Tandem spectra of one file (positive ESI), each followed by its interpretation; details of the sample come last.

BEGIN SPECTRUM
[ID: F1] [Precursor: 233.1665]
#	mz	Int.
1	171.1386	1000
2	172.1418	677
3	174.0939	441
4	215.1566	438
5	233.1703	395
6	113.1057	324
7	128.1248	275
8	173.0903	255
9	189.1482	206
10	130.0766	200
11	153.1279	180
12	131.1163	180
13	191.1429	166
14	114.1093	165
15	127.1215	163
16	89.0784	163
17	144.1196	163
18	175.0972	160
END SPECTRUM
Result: Mass differences fit H2O to 215.1566, C3H9N to 174.0939. Fragments with one fitting formula: 153.1279 C10H17O+. Eluted at 6.1 min.

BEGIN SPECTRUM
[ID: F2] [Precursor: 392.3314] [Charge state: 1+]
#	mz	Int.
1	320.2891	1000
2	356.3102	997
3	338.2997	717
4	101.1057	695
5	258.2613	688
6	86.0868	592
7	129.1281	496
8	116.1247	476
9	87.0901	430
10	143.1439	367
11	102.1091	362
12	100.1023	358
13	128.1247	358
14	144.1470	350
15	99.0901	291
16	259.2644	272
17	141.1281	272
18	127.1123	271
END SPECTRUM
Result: Mass differences fit 2 H2O to 356.3102, 3 H2O to 338.2997. Fragments with one fitting formula: 127.1123 C8H15O+. Eluted at 6.1 min.

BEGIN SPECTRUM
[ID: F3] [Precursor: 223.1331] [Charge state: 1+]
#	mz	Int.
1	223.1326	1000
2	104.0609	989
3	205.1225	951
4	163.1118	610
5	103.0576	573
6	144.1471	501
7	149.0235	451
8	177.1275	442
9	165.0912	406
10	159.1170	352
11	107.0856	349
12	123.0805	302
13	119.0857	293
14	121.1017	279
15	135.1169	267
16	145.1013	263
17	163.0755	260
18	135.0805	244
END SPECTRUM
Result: Ion formula C13H19O3+; adduct and structure open. Eluted at 6.5 min.
Annotated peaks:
  107.0856 C8H11+
  119.0857 C9H11+
  121.1017 C9H13+
  123.0805 C8H11O+
  135.0805 C9H11O+
  135.1169 C10H15+
  145.1013 C11H13+
  159.1170 C12H15+
  163.0755 C10H11O2+
  163.1118 C11H15O+
  165.0912 C10H13O2+
  177.1275 C12H17O+
  205.1225 C13H17O2+
  223.1326 precursor
Possible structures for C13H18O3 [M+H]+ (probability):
  CC(=O)C=CC12OC1(C)C(=O)CCC2(C)C, p=0.08
  Annuionone B, CC(=O)C=CC1C2(C)COC1(C)CC(=O)C2, p=0.03
  other, p=0.89

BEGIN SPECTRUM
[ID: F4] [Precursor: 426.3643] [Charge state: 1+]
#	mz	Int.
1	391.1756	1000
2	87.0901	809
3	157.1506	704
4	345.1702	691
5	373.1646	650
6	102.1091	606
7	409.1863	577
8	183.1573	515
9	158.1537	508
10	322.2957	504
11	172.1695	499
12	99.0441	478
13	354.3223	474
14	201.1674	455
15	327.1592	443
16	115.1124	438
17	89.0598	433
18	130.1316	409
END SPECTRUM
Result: Fragments with one fitting formula: 172.1695 C10H22NO+, 158.1537 C9H20NO+, 99.0441 C5H7O2+, 89.0598 C4H9O2+. Eluted at 6.3 min.

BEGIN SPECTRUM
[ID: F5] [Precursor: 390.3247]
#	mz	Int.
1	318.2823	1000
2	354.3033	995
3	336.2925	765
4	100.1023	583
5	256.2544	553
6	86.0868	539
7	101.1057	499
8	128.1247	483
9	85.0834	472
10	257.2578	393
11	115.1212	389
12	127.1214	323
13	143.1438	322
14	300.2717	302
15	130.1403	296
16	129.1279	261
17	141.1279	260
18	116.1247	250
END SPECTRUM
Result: Mass differences fit 2 H2O to 354.3033, 3 H2O to 336.2925. Fragments with one fitting formula: 141.1279 C9H17O+, 129.1279 C8H17O+. Eluted at 6.1 min.

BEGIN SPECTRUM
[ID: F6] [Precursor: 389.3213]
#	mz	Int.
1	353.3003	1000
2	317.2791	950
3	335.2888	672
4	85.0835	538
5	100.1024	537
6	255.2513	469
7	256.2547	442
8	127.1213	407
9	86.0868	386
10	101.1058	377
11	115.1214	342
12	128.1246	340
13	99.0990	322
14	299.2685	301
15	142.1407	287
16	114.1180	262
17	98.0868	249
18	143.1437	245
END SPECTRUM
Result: Mass differences fit 2 H2O to 353.3003, 3 H2O to 335.2888. Fragments with one fitting formula: 143.1437 C9H19O+. Eluted at 6.1 min.

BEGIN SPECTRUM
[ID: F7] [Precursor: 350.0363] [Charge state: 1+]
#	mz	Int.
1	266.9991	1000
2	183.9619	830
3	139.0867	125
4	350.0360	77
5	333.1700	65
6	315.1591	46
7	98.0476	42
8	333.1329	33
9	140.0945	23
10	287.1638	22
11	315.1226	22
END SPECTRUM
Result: Likely siloxane background ion. Eluted at 6.6 min.

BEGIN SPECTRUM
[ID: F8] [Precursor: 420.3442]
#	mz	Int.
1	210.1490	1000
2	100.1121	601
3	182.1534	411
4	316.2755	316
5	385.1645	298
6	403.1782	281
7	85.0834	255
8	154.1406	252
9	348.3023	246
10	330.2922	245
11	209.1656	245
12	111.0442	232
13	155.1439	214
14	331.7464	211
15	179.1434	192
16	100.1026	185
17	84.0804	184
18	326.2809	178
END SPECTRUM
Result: Fragments with one fitting formula: 111.0442 C6H7O2+, 100.1121 C6H14N+, 84.0804 C5H10N+. Eluted at 6.3 min.

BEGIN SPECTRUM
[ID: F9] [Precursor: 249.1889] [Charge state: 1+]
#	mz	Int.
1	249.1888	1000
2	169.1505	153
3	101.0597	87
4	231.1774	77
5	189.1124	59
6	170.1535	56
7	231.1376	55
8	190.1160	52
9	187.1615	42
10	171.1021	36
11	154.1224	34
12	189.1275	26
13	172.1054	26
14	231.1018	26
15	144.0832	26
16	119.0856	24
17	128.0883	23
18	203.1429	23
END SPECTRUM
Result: Mass differences fit H2O to 231.1774, C3H9N to 190.1160. Eluted at 6.7 min.

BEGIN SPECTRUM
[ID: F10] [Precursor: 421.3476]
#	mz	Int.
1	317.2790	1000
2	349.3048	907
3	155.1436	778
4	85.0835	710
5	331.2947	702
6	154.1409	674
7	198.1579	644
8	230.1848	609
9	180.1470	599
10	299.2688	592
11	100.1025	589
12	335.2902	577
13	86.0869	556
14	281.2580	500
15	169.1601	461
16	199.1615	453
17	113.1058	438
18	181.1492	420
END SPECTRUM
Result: Fragments with one fitting formula: 155.1436 C10H19O+. Eluted at 6.3 min.

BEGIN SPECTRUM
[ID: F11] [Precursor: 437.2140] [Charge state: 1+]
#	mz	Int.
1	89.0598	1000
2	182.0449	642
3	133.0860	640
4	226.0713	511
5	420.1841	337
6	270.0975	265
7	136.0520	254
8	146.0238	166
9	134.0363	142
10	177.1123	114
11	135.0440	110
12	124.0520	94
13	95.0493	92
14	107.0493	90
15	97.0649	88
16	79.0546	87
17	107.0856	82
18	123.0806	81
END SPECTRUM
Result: Fragments with one fitting formula: 133.0860 C6H13O3+, 123.0806 C8H11O+, 107.0856 C8H11+, 107.0493 C7H7O+, 97.0649 C6H9O+, 95.0493 C6H7O+, 89.0598 C4H9O2+, 79.0546 C6H7+. Eluted at 6.6 min.

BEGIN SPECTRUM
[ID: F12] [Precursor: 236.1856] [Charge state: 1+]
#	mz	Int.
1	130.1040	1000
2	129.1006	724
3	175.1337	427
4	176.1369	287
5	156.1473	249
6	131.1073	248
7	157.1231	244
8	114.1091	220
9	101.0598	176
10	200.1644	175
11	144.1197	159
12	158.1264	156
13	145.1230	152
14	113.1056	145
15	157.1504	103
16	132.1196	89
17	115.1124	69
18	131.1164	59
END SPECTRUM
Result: Mass differences fit 2 H2O to 200.1644, C3H9NO2 to 145.1230. Eluted at 6.4 min.

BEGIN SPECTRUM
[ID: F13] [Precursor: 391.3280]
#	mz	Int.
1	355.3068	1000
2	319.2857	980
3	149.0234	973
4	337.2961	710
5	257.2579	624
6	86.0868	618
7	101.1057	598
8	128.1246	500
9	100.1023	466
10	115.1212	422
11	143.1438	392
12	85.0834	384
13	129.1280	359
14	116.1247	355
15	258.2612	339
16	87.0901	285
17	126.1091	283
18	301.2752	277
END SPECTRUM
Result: Mass differences fit 2 H2O to 355.3068, 3 H2O to 337.2961. Fragments with one fitting formula: 129.1280 C8H17O+. Eluted at 6.1 min.

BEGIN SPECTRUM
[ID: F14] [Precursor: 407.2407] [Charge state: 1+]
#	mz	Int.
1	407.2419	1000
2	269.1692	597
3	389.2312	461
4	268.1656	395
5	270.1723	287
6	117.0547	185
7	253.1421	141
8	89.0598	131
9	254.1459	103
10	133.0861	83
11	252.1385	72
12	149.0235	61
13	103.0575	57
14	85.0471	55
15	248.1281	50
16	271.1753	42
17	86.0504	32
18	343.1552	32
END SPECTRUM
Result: Mass differences fit H2O to 389.2312. Fragments with one fitting formula: 133.0861 C6H13O3+, 117.0547 C5H9O3+, 89.0598 C4H9O2+. Eluted at 6.3 min.

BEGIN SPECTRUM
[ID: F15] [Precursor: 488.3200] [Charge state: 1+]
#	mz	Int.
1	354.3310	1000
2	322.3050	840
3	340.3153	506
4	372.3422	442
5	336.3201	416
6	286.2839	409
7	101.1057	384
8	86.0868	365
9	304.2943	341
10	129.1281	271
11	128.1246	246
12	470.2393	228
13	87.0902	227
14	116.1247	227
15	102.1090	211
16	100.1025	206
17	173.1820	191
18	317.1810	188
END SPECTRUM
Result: Not annotated. Eluted at 6.5 min.

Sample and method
Source given for the study: environmental samples
MS platform: Q Exactive
Study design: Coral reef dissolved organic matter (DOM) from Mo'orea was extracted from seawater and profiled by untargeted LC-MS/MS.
Setting: coral reef, Mo'orea
Method: Q Exactive LC-MS/MS, PPL extract
Material: seawater DOM (PPL extract)
Dataset: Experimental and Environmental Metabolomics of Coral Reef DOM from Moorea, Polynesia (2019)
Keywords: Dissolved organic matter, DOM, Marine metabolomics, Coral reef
